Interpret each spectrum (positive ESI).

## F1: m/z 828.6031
moz:353.305 abundance:2, moz:310.281 abundance:8, moz:309.278 abundance:100 ion:C20H37O2+, moz:177.112 abundance:4, moz:133.086 abundance:16
moz:97.101 abundance:2, moz:95.085 abundance:4, moz:89.060 abundance:29 ion:C4H9O2+, moz:87.044 abundance:3, moz:83.086 abundance:3
moz:81.070 abundance:3, moz:69.070 abundance:3
Annotation: [M+NH4]+ of C42H82O14; a weak lead is CCCCCCCCC=CCCCCCCCC(=O)OCCOCCOCCOCCOCCOCCOCCOCCOCCOCCOCCOCCO or something close to it. It comes off at 480 s.
Structure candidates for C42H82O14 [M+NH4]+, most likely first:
CCCCCCCCC=CCCCCCCCC(=O)OCCOCCOCCOCCOCCOCCOCCOCCOCCOCCOCCOCCO (0.69)
other (0.31)

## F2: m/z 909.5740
moz:909.578 abundance:95 ion:C44H86NaO17+ (precursor), moz:363.162 abundance:13 ion:C14H28NaO9+, moz:319.136 abundance:35 ion:C12H24NaO8+, moz:275.110 abundance:24 ion:C10H20NaO7+, moz:147.117 abundance:21 ion:C11H15+
moz:133.101 abundance:13, moz:133.086 abundance:52, moz:131.086 abundance:39 ion:C10H11+, moz:119.086 abundance:15 ion:C9H11+, moz:117.070 abundance:24 ion:C9H9+
moz:107.086 abundance:15 ion:C8H11+, moz:105.070 abundance:15 ion:C8H9+, moz:95.086 abundance:37 ion:C7H11+, moz:93.070 abundance:43 ion:C7H9+, moz:91.054 abundance:41 ion:C7H7+
moz:89.060 abundance:100 ion:C4H9O2+, moz:87.044 abundance:58 ion:C4H7O2+, moz:81.070 abundance:54 ion:C6H9+, moz:79.054 abundance:37 ion:C6H7+, moz:71.086 abundance:30 ion:C5H11+
moz:67.055 abundance:32 ion:C5H7+, moz:57.070 abundance:15 ion:C4H9+
Annotation: Likely formula C44H86O17 ([M+Na]+, ion C44H86NaO17+). This ion alone may not settle the call. It comes off at 469 s.

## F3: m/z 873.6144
moz:284.266 abundance:7, moz:283.262 abundance:100 ion:C18H35O2+, moz:177.112 abundance:3, moz:133.086 abundance:14, moz:95.085 abundance:2
moz:89.060 abundance:24 ion:C4H9O2+, moz:87.044 abundance:5 ion:C4H7O2+, moz:81.070 abundance:2
Annotation: [M+H]+ of C44H88O16; a weak lead is CCCCCCCCCCCCCCCC(=O)OCCOCCOCCOCCOCCOCCOCCOCCOCCOCCOCCOCCOCCOCCO or something close to it. It comes off at 471 s.
Structure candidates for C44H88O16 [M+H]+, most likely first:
CCCCCCCCCCCCCCCC(=O)OCCOCCOCCOCCOCCOCCOCCOCCOCCOCCOCCOCCOCCOCCO (0.63)
other (0.37)

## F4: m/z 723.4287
moz:723.427 abundance:9 ion:C39H63O12+ (precursor), moz:663.404 abundance:4, moz:543.367 abundance:4 ion:C33H51O6+, moz:310.281 abundance:7, moz:309.278 abundance:100 ion:C20H37O2+
moz:147.117 abundance:4, moz:135.117 abundance:5 ion:C10H15+, moz:133.101 abundance:4, moz:133.086 abundance:12, moz:121.101 abundance:7 ion:C9H13+
moz:119.086 abundance:4 ion:C9H11+, moz:109.101 abundance:7 ion:C8H13+, moz:107.086 abundance:7 ion:C8H11+, moz:97.101 abundance:4 ion:C7H13+, moz:95.085 abundance:16 ion:C7H11+
moz:93.070 abundance:8 ion:C7H9+, moz:89.060 abundance:23 ion:C4H9O2+, moz:87.044 abundance:4, moz:83.086 abundance:5 ion:C6H11+, moz:81.070 abundance:14 ion:C6H9+
moz:69.070 abundance:8 ion:C5H9+, moz:67.055 abundance:8 ion:C5H7+
Annotation: Ion formula probably C39H63O12+. This scan alone may not settle the call. It comes off at 483 s.

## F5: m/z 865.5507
moz:865.549 abundance:100 ion:C42H82NaO16+ (precursor), moz:319.134 abundance:8, moz:275.109 abundance:13 ion:C10H20NaO7+, moz:161.132 abundance:6 ion:C12H17+, moz:145.101 abundance:9 ion:C11H13+
moz:133.101 abundance:13, moz:133.086 abundance:27, moz:131.086 abundance:10 ion:C10H11+, moz:121.101 abundance:11 ion:C9H13+, moz:119.085 abundance:11 ion:C9H11+
moz:117.070 abundance:6 ion:C9H9+, moz:107.086 abundance:16 ion:C8H11+, moz:105.070 abundance:13 ion:C8H9+, moz:95.085 abundance:17 ion:C7H11+, moz:93.070 abundance:16 ion:C7H9+
moz:91.054 abundance:12 ion:C7H7+, moz:89.060 abundance:44 ion:C4H9O2+, moz:87.044 abundance:22 ion:C4H7O2+, moz:81.070 abundance:20 ion:C6H9+, moz:79.054 abundance:13 ion:C6H7+
moz:71.086 abundance:14 ion:C5H11+, moz:67.055 abundance:18 ion:C5H7+
Annotation: Likely formula C42H82O16 ([M+Na]+, ion C42H82NaO16+). Likely class: Carboxylic acids and derivatives. This ion alone may not settle the call. It comes off at 470 s.

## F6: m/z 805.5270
moz:805.529 abundance:100 ion:C40H78NaO14+ (precursor), moz:368.339 abundance:7, moz:367.336 abundance:12 ion:C27H43+, moz:175.148 abundance:7 ion:C13H19+, moz:171.138 abundance:6 ion:C10H19O2+
moz:161.133 abundance:7 ion:C12H17+, moz:145.101 abundance:9 ion:C11H13+, moz:135.117 abundance:11 ion:C10H15+, moz:133.101 abundance:10, moz:131.085 abundance:9 ion:C10H11+
moz:123.117 abundance:6 ion:C9H15+, moz:121.101 abundance:11 ion:C9H13+, moz:119.086 abundance:10 ion:C9H11+, moz:109.101 abundance:8 ion:C8H13+, moz:105.070 abundance:9 ion:C8H9+
moz:95.086 abundance:19 ion:C7H11+, moz:93.070 abundance:15 ion:C7H9+, moz:91.054 abundance:7 ion:C7H7+, moz:89.060 abundance:14 ion:C4H9O2+, moz:81.070 abundance:14 ion:C6H9+
moz:79.054 abundance:8 ion:C6H7+, moz:67.054 abundance:12 ion:C5H7+
Annotation: Likely formula C40H78O14 ([M+Na]+, ion C40H78NaO14+). This ion alone may not settle the call. It comes off at 478 s.

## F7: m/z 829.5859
moz:284.266 abundance:8, moz:283.263 abundance:100 ion:C18H35O2+, moz:177.112 abundance:3, moz:133.086 abundance:13, moz:89.060 abundance:22 ion:C4H9O2+
moz:87.044 abundance:4 ion:C4H7O2+, moz:57.070 abundance:2
Annotation: [M+H]+ of C42H84O15; a weak lead is CCCCCCCCCCCCCCCC(=O)OCCOCCOCCOCCOCCOCCOCCOCCOCCOCCOCCOCCOCCO or something close to it. It comes off at 472 s.
Structure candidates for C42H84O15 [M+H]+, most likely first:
CCCCCCCCCCCCCCCC(=O)OCCOCCOCCOCCOCCOCCOCCOCCOCCOCCOCCOCCOCCO (0.66)
other (0.34)

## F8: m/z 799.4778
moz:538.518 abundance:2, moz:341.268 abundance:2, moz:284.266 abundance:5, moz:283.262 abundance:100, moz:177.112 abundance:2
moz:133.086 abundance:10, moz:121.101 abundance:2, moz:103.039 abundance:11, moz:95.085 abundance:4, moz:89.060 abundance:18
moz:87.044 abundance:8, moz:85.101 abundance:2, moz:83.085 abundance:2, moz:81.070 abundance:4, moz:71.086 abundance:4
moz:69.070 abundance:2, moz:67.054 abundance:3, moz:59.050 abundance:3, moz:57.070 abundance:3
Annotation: Small ions: 103.039 C4H7O3+, 89.060 C4H9O2+, 87.044 C4H7O2+. Often a marker: 89.060 (polyethylene glycol unit); isomers are possible. No formula scored well. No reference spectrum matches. It comes off at 473 s.

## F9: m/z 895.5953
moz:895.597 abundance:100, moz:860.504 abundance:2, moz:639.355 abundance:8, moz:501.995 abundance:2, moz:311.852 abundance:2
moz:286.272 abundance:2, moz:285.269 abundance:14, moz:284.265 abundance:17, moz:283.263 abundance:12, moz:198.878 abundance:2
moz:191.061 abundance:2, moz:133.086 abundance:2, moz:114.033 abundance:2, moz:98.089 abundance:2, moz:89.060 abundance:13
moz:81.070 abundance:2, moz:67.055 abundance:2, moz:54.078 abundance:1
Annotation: Ion formula probably C44H88NaO16+. This ion alone may not settle the call. It comes off at 469 s.

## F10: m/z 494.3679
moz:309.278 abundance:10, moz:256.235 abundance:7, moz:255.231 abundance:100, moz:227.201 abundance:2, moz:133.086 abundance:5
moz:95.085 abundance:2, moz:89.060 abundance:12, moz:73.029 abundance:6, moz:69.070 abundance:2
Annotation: Formula candidates: C25H52NO8+, score 0.81. Top candidate: [M+NH4]+ of C25H48O8. Under C25H52NO8+: fragment formulas: 255.231 C16H31O2+, 89.060 C4H9O2+, 73.029 C3H5O2+. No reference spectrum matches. It comes off at 472 s.

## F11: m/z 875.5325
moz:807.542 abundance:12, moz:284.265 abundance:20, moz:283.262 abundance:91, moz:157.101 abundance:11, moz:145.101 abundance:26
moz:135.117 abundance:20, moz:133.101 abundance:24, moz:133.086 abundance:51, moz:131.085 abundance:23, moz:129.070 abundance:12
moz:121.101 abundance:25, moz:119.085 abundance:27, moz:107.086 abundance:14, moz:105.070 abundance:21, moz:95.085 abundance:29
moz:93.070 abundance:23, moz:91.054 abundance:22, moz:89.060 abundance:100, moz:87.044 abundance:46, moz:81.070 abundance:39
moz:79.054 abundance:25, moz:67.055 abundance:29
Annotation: Small ions: 157.101 C12H13+, 145.101 C11H13+, 135.117 C10H15+, 131.085 C10H11+, 129.070 C10H9+, 121.101 C9H13+, 119.085 C9H11+, 107.086 C8H11+, 105.070 C8H9+, 95.085 C7H11+, 93.070 C7H9+, 91.054 C7H7+, 89.060 C4H9O2+, 87.044 C4H7O2+, 81.070 C6H9+, 79.054 C6H7+, 67.055 C5H7+. Often a marker: 91.054 (benzyl or tropylium), 89.060 (polyethylene glycol unit); isomers are possible. No formula scored well. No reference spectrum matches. It comes off at 473 s.

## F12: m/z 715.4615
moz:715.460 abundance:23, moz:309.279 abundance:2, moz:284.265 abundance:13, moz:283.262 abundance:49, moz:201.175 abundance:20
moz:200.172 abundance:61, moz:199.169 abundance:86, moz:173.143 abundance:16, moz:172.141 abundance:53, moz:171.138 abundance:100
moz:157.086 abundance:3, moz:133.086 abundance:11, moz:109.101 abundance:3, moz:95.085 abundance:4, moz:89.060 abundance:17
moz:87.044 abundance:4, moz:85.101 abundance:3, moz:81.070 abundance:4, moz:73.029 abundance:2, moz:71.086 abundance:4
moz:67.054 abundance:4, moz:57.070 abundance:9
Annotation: Small ions: 171.138 C10H19O2+, 89.060 C4H9O2+, 57.070 C4H9+. Often a marker: 89.060 (polyethylene glycol unit); isomers are possible. No formula scored well. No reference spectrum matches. It comes off at 482 s.

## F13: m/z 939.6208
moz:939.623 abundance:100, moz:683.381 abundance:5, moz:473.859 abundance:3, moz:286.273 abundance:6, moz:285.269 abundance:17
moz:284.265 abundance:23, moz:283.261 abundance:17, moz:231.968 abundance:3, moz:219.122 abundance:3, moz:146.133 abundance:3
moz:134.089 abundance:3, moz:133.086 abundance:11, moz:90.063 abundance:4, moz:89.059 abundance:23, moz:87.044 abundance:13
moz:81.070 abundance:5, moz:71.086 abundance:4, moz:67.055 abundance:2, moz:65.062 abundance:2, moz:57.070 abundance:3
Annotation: Ion formula probably C46H92NaO17+. It comes off at 468 s.

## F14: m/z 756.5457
moz:310.281 abundance:4, moz:309.278 abundance:2, moz:228.204 abundance:5, moz:227.200 abundance:91 ion:C14H27O2+, moz:199.169 abundance:4 ion:C12H23O2+
moz:177.112 abundance:2, moz:171.138 abundance:4, moz:144.110 abundance:2, moz:143.107 abundance:100 ion:C8H15O2+, moz:133.086 abundance:7
moz:109.101 abundance:2, moz:99.080 abundance:2, moz:95.086 abundance:5 ion:C7H11+, moz:89.060 abundance:13 ion:C4H9O2+, moz:87.044 abundance:5 ion:C4H7O2+
moz:85.101 abundance:3, moz:81.070 abundance:3, moz:73.065 abundance:2, moz:73.028 abundance:3, moz:71.086 abundance:8 ion:C5H11+
moz:67.055 abundance:3, moz:57.070 abundance:3
Annotation: [M+NH4]+ of C38H74O13; probably CCCCCCCCCCCC(=O)OCCOCCOCCOCCOCCOCCOCCOCCOCCOCCOC(=O)CCCCC or a near isomer. Likely class: Glycerolipids. It comes off at 485 s.
Structure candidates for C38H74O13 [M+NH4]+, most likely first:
CCCCCCCCCCCC(=O)OCCOCCOCCOCCOCCOCCOCCOCCOCCOCCOC(=O)CCCCC (0.73)
other (0.27)

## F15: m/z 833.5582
moz:833.560 abundance:100 ion:C42H82NaO14+ (precursor), moz:551.302 abundance:8 ion:C24H48NaO12+, moz:499.768 abundance:2, moz:300.363 abundance:2, moz:219.767 abundance:2
moz:218.120 abundance:2, moz:210.816 abundance:2, moz:161.133 abundance:2, moz:145.101 abundance:2 ion:C11H13+, moz:133.086 abundance:8
moz:121.101 abundance:2 ion:C9H13+, moz:119.085 abundance:2 ion:C9H11+, moz:105.070 abundance:3 ion:C8H9+, moz:95.085 abundance:3 ion:C7H11+, moz:89.059 abundance:13 ion:C4H9O2+
moz:87.044 abundance:3 ion:C4H7O2+, moz:81.070 abundance:2 ion:C6H9+, moz:79.054 abundance:4 ion:C6H7+, moz:71.086 abundance:2 ion:C5H11+, moz:67.055 abundance:3 ion:C5H7+
Annotation: Likely formula C42H82O14 ([M+Na]+, ion C42H82NaO14+). This ion alone may not settle the call. It comes off at 480 s.

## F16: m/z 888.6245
moz:227.200 abundance:10 ion:C14H27O2+, moz:200.172 abundance:3, moz:199.169 abundance:99 ion:C12H23O2+, moz:172.141 abundance:4, moz:171.138 abundance:100 ion:C10H19O2+
moz:143.107 abundance:11 ion:C8H15O2+, moz:133.085 abundance:4, moz:109.101 abundance:2, moz:95.085 abundance:4 ion:C7H11+, moz:89.060 abundance:7 ion:C4H9O2+
moz:87.044 abundance:3, moz:85.101 abundance:2, moz:81.070 abundance:3, moz:71.086 abundance:3, moz:67.054 abundance:3
moz:57.070 abundance:6 ion:C4H9+
Annotation: Likely formula C44H86O16 ([M+NH4]+, ion C44H90NO16+). It comes off at 474 s.

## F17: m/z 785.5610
moz:284.266 abundance:8, moz:283.262 abundance:100 ion:C18H35O2+, moz:177.112 abundance:2, moz:133.086 abundance:11, moz:89.060 abundance:19 ion:C4H9O2+
moz:87.044 abundance:2
Annotation: [M+H]+ of C40H80O14; probably CCCCCCCCCCCCCCCC(=O)OCCOCCOCCOCCOCCOCCOCCOCCOCCOCCOCCOCCO or a near isomer. It comes off at 473 s.
Structure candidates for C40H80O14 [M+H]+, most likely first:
CCCCCCCCCCCCCCCC(=O)OCCOCCOCCOCCOCCOCCOCCOCCOCCOCCOCCOCCO (0.72)
other (0.28)

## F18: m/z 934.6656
moz:284.266 abundance:5, moz:283.262 abundance:100 ion:C18H35O2+, moz:177.112 abundance:3, moz:133.086 abundance:15, moz:89.060 abundance:30 ion:C4H9O2+
moz:87.044 abundance:5 ion:C4H7O2+
Annotation: [M+NH4]+ of C46H92O17; probably CCCCCCCCCCCCCCCC(=O)OCCOCCOCCOCCOCCOCCOCCOCCOCCOCCOCCOCCOCCOCCOCCO or a near isomer. Likely class: Fatty Acyls. It comes off at 468 s.
Structure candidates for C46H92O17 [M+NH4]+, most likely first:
CCCCCCCCCCCCCCCC(=O)OCCOCCOCCOCCOCCOCCOCCOCCOCCOCCOCCOCCOCCOCCOCCO (0.71)
other (0.29)

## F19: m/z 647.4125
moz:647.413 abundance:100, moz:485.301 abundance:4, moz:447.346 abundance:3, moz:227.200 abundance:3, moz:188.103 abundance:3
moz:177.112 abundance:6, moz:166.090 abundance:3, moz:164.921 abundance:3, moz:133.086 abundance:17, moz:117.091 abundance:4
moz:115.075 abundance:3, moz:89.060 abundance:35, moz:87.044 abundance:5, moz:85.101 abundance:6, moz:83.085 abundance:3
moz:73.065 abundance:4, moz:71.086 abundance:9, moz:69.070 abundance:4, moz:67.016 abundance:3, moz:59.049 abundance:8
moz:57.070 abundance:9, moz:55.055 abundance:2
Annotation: Small ions: 117.091 C6H13O2+, 115.075 C6H11O2+, 89.060 C4H9O2+, 87.044 C4H7O2+, 85.101 C6H13+, 83.085 C6H11+, 73.065 C4H9O+, 71.086 C5H11+, 69.070 C5H9+, 59.049 C3H7O+, 57.070 C4H9+. Often a marker: 89.060 (polyethylene glycol unit); isomers are possible. No formula scored well. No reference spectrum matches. It comes off at 479 s.

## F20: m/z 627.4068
moz:627.407 abundance:96 ion:C32H60NaO10+ (precursor), moz:569.404 abundance:2, moz:363.163 abundance:6 ion:C14H28NaO9+, moz:345.152 abundance:2, moz:319.136 abundance:18 ion:C12H24NaO8+
moz:284.266 abundance:30, moz:283.262 abundance:100 ion:C18H35O2+, moz:275.110 abundance:3, moz:227.201 abundance:2, moz:177.112 abundance:2
moz:133.086 abundance:9, moz:117.091 abundance:4, moz:115.075 abundance:3, moz:109.101 abundance:2, moz:95.085 abundance:3
moz:89.060 abundance:15 ion:C4H9O2+, moz:87.044 abundance:3, moz:81.070 abundance:2, moz:71.085 abundance:2, moz:59.050 abundance:13 ion:C3H7O+
moz:57.070 abundance:2
Annotation: Ion formula probably C32H60NaO10+. It comes off at 484 s.
Structure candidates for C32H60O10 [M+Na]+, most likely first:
Tween 80, CCCCCCCCC=CCCCCCCCC(=O)OCCOCC(OCCO)C1OCC(OCCO)C1OCCO (0.14)
CCCCCCCCC=CCCCCCCCC(=O)OCCOCCOCCOCCOCCOCCOCC(=O)O (in silico) (0.03)
other (0.83)

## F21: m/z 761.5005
moz:761.499 abundance:100 ion:C38H74NaO13+ (precursor), moz:589.355 abundance:1 ion:C28H54NaO11+, moz:485.300 abundance:2, moz:284.266 abundance:2, moz:283.262 abundance:2 ion:C18H35O2+
moz:177.113 abundance:1 ion:C8H17O4+, moz:171.138 abundance:1 ion:C10H19O2+, moz:135.116 abundance:1 ion:C10H15+, moz:133.101 abundance:2, moz:133.086 abundance:7
moz:119.086 abundance:3 ion:C9H11+, moz:105.070 abundance:2 ion:C8H9+, moz:95.085 abundance:4 ion:C7H11+, moz:93.070 abundance:1 ion:C7H9+, moz:91.054 abundance:2 ion:C7H7+
moz:89.060 abundance:13 ion:C4H9O2+, moz:87.044 abundance:5 ion:C4H7O2+, moz:81.070 abundance:5 ion:C6H9+, moz:73.029 abundance:2 ion:C3H5O2+, moz:71.086 abundance:3 ion:C5H11+
moz:67.054 abundance:2 ion:C5H7+, moz:57.070 abundance:2 ion:C4H9+
Annotation: [M+Na]+ of C38H74O13; a weak lead is CCCCCCCCCCCC(=O)OCCOCCOCCOCCOCCOCCOCCOCCOCCOCCOC(=O)CCCCC or something close to it. This ion alone may not settle the call. It comes off at 481 s.

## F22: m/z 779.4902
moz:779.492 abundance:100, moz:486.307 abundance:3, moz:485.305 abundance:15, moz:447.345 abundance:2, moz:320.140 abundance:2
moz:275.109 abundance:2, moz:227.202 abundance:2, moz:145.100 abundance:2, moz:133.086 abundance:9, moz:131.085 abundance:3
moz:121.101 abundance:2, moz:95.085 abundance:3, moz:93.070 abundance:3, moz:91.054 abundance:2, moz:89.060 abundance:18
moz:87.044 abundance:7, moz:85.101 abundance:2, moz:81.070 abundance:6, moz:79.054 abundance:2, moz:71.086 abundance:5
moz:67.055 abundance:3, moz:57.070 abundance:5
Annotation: Small ions: 145.100 C11H13+, 131.085 C10H11+, 121.101 C9H13+, 95.085 C7H11+, 93.070 C7H9+, 91.054 C7H7+, 89.060 C4H9O2+, 87.044 C4H7O2+, 85.101 C6H13+, 81.070 C6H9+, 79.054 C6H7+, 71.086 C5H11+, 67.055 C5H7+, 57.070 C4H9+. Often a marker: 89.060 (polyethylene glycol unit); isomers are possible. No formula scored well. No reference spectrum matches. It comes off at 474 s.

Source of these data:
Sample origin: Homo sapiens
MS platform: Q Exactive
Study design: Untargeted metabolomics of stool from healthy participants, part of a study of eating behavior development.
Sample metadata: method: C18 RP-UHPLC, Q Exactive, positive mode; material: stool; clinical group: healthy; extract: ethanol-water (9:1)
Dataset: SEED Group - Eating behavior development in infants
Keywords: Metabolomics
